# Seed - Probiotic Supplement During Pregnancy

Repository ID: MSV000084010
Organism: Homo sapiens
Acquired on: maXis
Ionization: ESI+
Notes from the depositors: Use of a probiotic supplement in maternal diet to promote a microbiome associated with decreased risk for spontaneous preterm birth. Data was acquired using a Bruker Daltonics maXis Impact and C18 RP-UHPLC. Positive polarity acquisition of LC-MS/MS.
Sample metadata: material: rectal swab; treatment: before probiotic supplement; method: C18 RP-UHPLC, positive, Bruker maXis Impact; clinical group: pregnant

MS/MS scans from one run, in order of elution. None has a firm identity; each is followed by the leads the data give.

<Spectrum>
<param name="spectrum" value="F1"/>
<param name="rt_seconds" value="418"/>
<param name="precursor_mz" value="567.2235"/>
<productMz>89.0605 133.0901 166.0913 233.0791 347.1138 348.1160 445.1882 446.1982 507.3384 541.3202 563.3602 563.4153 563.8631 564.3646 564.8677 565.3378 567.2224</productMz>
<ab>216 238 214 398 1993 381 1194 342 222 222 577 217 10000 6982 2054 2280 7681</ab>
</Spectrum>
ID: Ion formula probably C29H36NaO10+. This scan alone may not settle the call. Some main peaks are unassigned, so the spectrum may be mixed.

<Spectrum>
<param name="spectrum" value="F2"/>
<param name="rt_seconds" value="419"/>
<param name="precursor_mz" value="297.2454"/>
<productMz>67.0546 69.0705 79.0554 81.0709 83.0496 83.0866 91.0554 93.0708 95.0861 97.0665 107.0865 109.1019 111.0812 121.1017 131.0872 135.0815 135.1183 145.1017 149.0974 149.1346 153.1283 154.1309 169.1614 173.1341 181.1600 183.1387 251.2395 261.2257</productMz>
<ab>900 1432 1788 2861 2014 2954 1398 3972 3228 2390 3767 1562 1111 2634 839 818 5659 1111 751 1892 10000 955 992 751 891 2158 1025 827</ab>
<assignment>"C5H7+" "C5H9+" "C6H7+" "C6H9+" "C5H7O+" "C6H11+" "C7H7+" "C7H9+" "C7H11+" "C6H9O+" "C8H11+ (loss of C10H22O3)" "C8H13+ (loss of C10H20O3)" "C7H11O+ (loss of C11H22O2)" "C9H13+ (loss of C9H20O3)" "C10H11+ (loss of C8H22O3)" "C9H11O+ (loss of C9H22O2)" "C10H15+ (loss of C8H18O3)" "C11H13+ (loss of C7H20O3)" "C10H13O+ (loss of C8H20O2)" "" "C10H17O+ (loss of C8H16O2)" "" "" "" "C12H21O+ (loss of C6H12O2)" "C11H19O2+ (loss of C7H14O)" "C17H31O+ (loss of CH2O2)" ""</assignment>
</Spectrum>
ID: The ion is C18H33O3+.

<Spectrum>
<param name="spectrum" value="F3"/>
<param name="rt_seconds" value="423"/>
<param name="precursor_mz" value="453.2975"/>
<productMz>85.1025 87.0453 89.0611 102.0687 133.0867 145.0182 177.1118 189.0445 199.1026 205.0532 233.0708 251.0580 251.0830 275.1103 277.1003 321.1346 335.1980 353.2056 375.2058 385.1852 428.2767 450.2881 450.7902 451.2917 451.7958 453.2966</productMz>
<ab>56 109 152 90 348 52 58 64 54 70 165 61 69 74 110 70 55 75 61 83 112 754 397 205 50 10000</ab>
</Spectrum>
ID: Low-mass fragments fit 89.0611 C4H9O2+, 87.0453 C4H7O2+, 85.1025 C6H13+. Often a marker: 89.0611 (polyethylene glycol unit); isomers are possible.

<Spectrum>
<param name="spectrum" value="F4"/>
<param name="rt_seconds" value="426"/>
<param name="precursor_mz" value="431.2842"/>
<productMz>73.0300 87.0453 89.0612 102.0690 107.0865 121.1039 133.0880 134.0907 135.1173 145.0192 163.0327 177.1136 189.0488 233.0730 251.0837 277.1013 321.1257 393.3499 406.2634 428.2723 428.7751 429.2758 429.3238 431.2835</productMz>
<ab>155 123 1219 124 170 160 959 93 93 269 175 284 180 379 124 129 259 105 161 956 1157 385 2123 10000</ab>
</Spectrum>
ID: Low-mass fragments fit 107.0865 C8H11+, 89.0612 C4H9O2+, 87.0453 C4H7O2+, 73.0300 C3H5O2+. Often a marker: 89.0612 (polyethylene glycol unit); isomers are possible.

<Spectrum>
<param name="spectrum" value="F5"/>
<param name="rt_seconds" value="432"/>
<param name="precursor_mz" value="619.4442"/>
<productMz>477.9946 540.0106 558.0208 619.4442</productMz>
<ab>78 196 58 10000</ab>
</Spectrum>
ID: Ion formula probably C31H64NaO10+. This ion alone may not settle the call.

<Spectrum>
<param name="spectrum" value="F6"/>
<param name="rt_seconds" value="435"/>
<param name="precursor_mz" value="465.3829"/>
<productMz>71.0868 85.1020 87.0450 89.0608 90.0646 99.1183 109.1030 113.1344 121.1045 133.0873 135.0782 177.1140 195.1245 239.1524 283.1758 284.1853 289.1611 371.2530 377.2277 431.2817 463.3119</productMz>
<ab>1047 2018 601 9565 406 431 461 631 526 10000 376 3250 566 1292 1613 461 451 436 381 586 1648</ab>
<assignment>"C5H11+" "C6H13+" "C4H7O2+" "" "" "C7H15+" "C8H13+" "C8H17+" "" "" "" "" "C8H19O5+" "" "C12H27O7+ (loss of C13H26)" "" "" "" "" "" ""</assignment>
</Spectrum>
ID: Tentatively CCCCCCCCCCCCCOCCOCCOCCOCCOCCOCCO or a related isomer (C25H52O7, [M+H]+). Likely class: Organooxygen compounds.
Chance of each structure for C25H52O7 [M+H]+: CCCCCCCCCCCCCOCCOCCOCCOCCOCCOCCO (0.42) | CC(C)CCCCCCCCCCOCCOCCOCCOCCOCCOCCO (0.05) | something else (0.53)

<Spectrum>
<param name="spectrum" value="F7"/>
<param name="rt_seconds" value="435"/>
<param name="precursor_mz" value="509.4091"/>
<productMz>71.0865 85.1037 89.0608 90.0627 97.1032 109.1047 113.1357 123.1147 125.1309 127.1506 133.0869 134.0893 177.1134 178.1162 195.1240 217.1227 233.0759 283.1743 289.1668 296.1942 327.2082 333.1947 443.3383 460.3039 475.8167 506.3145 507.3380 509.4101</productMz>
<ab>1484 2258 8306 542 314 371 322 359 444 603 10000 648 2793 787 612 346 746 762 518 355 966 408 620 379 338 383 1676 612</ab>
<assignment>"C5H11+" "" "" "" "" "" "" "" "C9H17+" "" "" "" "" "" "C8H19O5+" "" "" "C12H27O7+" "" "" "" "" "C25H47O6+ (loss of C2H10O2)" "" "" "" "" "precursor"</assignment>
</Spectrum>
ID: Ion formula probably C27H57O8+.
Chance of each structure for C27H56O8 [M+H]+: CCCCCCCCCCCCCOCCOCCOCCOCCOCCOCCOCCO (0.21) | CC(C)CCCCCCCCCCOCCOCCOCCOCCOCCOCCOCCO (0.04) | something else (0.75)

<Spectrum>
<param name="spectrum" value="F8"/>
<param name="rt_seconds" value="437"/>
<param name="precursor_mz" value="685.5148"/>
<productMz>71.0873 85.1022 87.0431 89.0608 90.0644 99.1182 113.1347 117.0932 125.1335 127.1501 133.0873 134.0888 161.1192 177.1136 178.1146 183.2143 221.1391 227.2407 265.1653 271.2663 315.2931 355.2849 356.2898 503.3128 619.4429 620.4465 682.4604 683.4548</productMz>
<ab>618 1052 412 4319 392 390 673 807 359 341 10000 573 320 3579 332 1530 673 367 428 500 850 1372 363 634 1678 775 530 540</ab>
<assignment>"C5H11+" "C6H13+" "C4H7O2+" "C4H9O2+" "" "" "" "" "" "" "C6H13O3+" "" "" "C8H17O4+" "" "" "C10H21O5+" "" "C12H25O6+" "C17H35O2+" "C19H39O3+" "C21H39O4+" "" "C22H47O12+ (loss of C13H26)" "C33H63O10+ (loss of C2H10O2)" "" "" ""</assignment>
</Spectrum>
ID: Ion formula probably C35H73O12+. This scan alone may not settle the call.
Chance of each structure for C35H72O12 [M+H]+: CCCCCCCCCCCCCOCCOCCOCCOCCOCCOCCOCCOCCOCCOCCOCCO (0.27) | CC(C)CCCCCCCCCCOCCOCCOCCOCCOCCOCCOCCOCCOCCOCCOCCO (0.03) | something else (0.70)

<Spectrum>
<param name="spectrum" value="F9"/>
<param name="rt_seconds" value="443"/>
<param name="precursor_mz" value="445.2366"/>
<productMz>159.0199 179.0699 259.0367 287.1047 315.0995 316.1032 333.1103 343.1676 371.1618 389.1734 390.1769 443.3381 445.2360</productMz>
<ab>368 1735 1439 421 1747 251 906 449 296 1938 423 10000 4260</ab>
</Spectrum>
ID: Ion formula probably C20H39NaO7P+. This scan alone may not settle the call.

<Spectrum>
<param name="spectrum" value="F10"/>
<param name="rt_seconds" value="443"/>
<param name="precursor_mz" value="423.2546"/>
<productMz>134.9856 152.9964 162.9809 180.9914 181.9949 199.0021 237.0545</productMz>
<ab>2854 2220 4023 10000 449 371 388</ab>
<assignment>"C3H4O4P+" "C3H6O5P+" "C4H4O5P+" "C4H6O6P+" "" "" ""</assignment>
</Spectrum>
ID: [M+H]+ of C20H39O7P; best candidate, uncertain: dibutyl 2-dibutoxyphosphorylbutanedioate, CCCCOC(=O)CC(C(=O)OCCCC)P(=O)(OCCCC)OCCCC.
Chance of each structure for C20H39O7P [M+H]+: dibutyl 2-dibutoxyphosphorylbutanedioate, CCCCOC(=O)CC(C(=O)OCCCC)P(=O)(OCCCC)OCCCC (0.64) | something else (0.36)

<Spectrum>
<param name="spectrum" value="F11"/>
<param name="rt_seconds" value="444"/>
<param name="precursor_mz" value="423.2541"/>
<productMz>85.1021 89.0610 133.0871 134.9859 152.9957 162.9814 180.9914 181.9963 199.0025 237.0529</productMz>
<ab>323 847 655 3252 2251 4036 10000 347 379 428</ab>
<assignment>"" "C4H9O2+" "C6H13O3+" "C3H4O4P+" "C3H6O5P+" "" "C4H6O6P+" "" "" "C8H14O6P+ (loss of C12H26O)"</assignment>
</Spectrum>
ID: [M+H]+ of C20H39O7P; best candidate, uncertain: dibutyl 2-dibutoxyphosphorylbutanedioate, CCCCOC(=O)CC(C(=O)OCCCC)P(=O)(OCCCC)OCCCC. This scan alone may not settle the call.
Chance of each structure for C20H39O7P [M+H]+: dibutyl 2-dibutoxyphosphorylbutanedioate, CCCCOC(=O)CC(C(=O)OCCCC)P(=O)(OCCCC)OCCCC (0.55) | something else (0.45)

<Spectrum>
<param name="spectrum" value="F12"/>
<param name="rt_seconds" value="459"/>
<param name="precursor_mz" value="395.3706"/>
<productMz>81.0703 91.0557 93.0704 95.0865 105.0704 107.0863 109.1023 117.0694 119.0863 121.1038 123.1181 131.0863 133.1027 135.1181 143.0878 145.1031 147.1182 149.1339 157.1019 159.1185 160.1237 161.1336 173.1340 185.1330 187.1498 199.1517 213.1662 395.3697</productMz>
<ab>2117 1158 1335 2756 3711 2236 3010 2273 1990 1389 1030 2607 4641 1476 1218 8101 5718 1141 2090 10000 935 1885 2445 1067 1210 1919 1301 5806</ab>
<assignment>"C6H9+" "C7H7+" "C7H9+" "C7H11+" "C8H9+" "C8H11+" "C8H13+" "C9H9+" "C9H11+" "" "C9H15+" "C10H11+" "C10H13+" "C10H15+" "" "C11H13+" "C11H15+" "C11H17+" "C12H13+" "C12H15+" "" "C12H17+" "C13H17+" "C14H17+" "C14H19+" "" "C16H21+ (loss of C13H26)" "precursor"</assignment>
</Spectrum>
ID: C29H47+; most likely C29H50O2 as [M+H-2H2O]+. No structure assigned.

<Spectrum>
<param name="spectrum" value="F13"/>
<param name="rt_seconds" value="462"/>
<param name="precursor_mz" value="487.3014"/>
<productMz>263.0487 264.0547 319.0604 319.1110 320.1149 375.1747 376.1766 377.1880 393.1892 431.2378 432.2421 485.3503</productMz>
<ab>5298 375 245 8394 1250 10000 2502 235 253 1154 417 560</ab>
<assignment>"" "" "" "C17H20O4P+ (loss of C12H24)" "" "C21H28O4P+ (loss of C8H16)" "" "" "" "C25H36O4P+ (loss of C4H8)" "" ""</assignment>
</Spectrum>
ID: [M+H]+ of C29H43O4P; best candidate, uncertain: CC(C)(C)c1cc2c(c(C(C)(C)C)c1)OP(=O)(O)Oc1c(cc(C(C)(C)C)cc1C(C)(C)C)C2.
Chance of each structure for C29H43O4P [M+H]+: CC(C)(C)c1cc2c(c(C(C)(C)C)c1)OP(=O)(O)Oc1c(cc(C(C)(C)C)cc1C(C)(C)C)C2 (0.58) | something else (0.42)

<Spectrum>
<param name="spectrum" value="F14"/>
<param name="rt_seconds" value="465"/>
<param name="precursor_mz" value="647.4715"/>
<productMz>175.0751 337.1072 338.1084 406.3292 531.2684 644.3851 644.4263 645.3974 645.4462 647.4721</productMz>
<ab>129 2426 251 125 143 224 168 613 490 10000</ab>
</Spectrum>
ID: Tentative formulas, best first: C42H63O5+ (score 0.08, explains 57%).

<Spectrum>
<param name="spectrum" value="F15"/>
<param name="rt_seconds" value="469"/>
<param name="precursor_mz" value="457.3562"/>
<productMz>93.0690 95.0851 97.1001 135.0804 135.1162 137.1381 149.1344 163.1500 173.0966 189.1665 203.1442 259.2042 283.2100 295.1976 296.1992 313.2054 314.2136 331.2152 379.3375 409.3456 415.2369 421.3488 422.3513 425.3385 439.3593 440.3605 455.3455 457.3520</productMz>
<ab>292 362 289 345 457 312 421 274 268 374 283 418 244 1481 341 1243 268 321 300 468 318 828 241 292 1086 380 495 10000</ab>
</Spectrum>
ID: Ion formula probably C30H47O3+. The selected precursor is its M+2 isotope peak.

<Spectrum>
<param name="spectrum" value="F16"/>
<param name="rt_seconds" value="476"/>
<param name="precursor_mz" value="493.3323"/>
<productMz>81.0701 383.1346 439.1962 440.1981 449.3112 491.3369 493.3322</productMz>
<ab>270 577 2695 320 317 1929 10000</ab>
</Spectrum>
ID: The ion is C30H46NaO4+. This ion alone may not settle the call.

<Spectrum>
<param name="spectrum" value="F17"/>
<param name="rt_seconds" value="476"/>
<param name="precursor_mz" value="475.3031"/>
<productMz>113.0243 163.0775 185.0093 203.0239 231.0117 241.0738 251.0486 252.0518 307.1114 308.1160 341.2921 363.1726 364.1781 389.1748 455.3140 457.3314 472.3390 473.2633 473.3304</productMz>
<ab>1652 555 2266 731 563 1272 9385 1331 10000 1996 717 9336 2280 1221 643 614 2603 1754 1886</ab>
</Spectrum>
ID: Ion formula probably C28H44O4P+. This scan alone may not settle the call.

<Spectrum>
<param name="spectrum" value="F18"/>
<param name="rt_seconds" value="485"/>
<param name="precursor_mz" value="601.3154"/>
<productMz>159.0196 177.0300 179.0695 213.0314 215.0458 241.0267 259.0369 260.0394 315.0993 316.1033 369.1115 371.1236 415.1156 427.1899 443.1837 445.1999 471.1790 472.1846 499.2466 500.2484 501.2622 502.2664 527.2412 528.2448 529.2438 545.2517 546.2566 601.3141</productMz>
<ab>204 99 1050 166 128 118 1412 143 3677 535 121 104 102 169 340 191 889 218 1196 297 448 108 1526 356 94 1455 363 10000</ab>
<assignment>"" "" "" "" "" "" "" "" "" "" "" "" "" "" "C19H33NaO8P+ (loss of C9H18O2)" "" "C20H33NaO9P+ (loss of C8H18O)" "" "" "" "" "" "C24H41NaO9P+ (loss of C4H10O)" "" "" "C24H43NaO10P+ (loss of C4H8)" "" "precursor"</assignment>
</Spectrum>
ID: Ion formula probably C28H51NaO10P+. This scan alone may not settle the call.

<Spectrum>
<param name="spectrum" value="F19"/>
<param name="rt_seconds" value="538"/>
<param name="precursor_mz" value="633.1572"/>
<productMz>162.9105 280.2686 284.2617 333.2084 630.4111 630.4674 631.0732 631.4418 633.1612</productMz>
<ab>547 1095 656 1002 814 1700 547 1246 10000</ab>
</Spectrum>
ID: Reads as siloxane background ion. This scan alone may not settle the call.
